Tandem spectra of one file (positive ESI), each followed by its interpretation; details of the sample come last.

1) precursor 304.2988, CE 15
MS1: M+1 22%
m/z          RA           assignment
304.299      100          C21H38N+ (precursor)
212.234      76           C14H30N+ (loss of C7H8)
91.046       41
213.238      8
212.814      4
225.008      4
Call: [M]+ of C21H38N: Benzododecinium, CCCCCCCCCCCC[N+](C)(C)Cc1ccccc1, or an isomer much like it. Class: Benzene and substituted derivatives. This scan alone may not settle the call. RT 3.5 min.
Structure candidates for C21H38N [M]+, most likely first: Benzododecinium, CCCCCCCCCCCC[N+](C)(C)Cc1ccccc1 91%; something else 9%

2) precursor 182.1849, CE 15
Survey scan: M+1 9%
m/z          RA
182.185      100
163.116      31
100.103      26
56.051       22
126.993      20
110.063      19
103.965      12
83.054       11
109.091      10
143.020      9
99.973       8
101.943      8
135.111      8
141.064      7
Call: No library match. Formula: undetermined. RT 3.5 min.

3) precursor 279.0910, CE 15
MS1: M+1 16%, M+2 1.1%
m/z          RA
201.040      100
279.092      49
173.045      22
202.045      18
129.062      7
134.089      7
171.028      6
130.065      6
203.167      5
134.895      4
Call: [M+H]+ of C18H15OP, probably Triphenylphosphine oxide, O=P(c1ccccc1)(c1ccccc1)c1ccccc1. Some main peaks are unassigned, so the spectrum may be mixed. RT 3.5 min.

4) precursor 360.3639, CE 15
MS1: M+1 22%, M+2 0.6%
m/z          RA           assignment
360.365      100          C25H46N+ (precursor)
268.297      37           C18H38N+ (loss of C7H8)
91.047       18
269.301      10
270.303      4
Call: [M]+ of C25H46N; probably Cetalkonium, CCCCCCCCCCCCCCCC[N+](C)(C)Cc1ccccc1 or a near isomer. This scan alone may not settle the call. RT 3.5 min.
Structure candidates for C25H46N [M]+, most likely first: Cetalkonium, CCCCCCCCCCCCCCCC[N+](C)(C)Cc1ccccc1 77%; something else 23%

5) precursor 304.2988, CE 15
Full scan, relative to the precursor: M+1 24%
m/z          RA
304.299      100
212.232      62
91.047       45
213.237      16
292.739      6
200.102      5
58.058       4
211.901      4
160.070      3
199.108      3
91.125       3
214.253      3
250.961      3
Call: The ion is C21H38N+. This scan alone may not settle the call. Some main peaks are unassigned, so the spectrum may be mixed. RT 3.5 min.

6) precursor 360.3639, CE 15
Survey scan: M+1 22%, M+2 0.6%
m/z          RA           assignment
360.365      100          C25H46N+ (precursor)
268.297      34           C18H38N+ (loss of C7H8)
91.046       9
269.298      6
270.303      2
Call: [M]+ of C25H46N; probably Cetalkonium, CCCCCCCCCCCCCCCC[N+](C)(C)Cc1ccccc1 or a near isomer. This scan alone may not settle the call. RT 3.5 min.
Structure candidates for C25H46N [M]+, most likely first: Cetalkonium, CCCCCCCCCCCCCCCC[N+](C)(C)Cc1ccccc1 77%; something else 23%

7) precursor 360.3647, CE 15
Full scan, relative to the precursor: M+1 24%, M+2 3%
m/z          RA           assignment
360.365      100          C25H46N+ (precursor)
268.298      42           C18H38N+ (loss of C7H8)
91.046       19
269.302      8
269.295      3
92.049       3
323.118      2
Call: [M]+ of C25H46N; probably Cetalkonium, CCCCCCCCCCCCCCCC[N+](C)(C)Cc1ccccc1 or a near isomer. This scan alone may not settle the call. RT 3.5 min.
Structure candidates for C25H46N [M]+, most likely first: Cetalkonium, CCCCCCCCCCCCCCCC[N+](C)(C)Cc1ccccc1 77%; something else 23%

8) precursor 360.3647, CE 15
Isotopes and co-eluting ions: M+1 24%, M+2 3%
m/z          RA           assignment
360.364      100          C25H46N+ (precursor)
268.297      58           C18H38N+ (loss of C7H8)
91.047       13
270.300      3
269.301      3
Call: Tentatively Cetalkonium, CCCCCCCCCCCCCCCC[N+](C)(C)Cc1ccccc1 or a related isomer (C25H46N, [M]+). RT 3.5 min.
Structure candidates for C25H46N [M]+, most likely first: Cetalkonium, CCCCCCCCCCCCCCCC[N+](C)(C)Cc1ccccc1 66%; something else 34%

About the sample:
Mass spectrometer: Waters SYNAPT G2-S
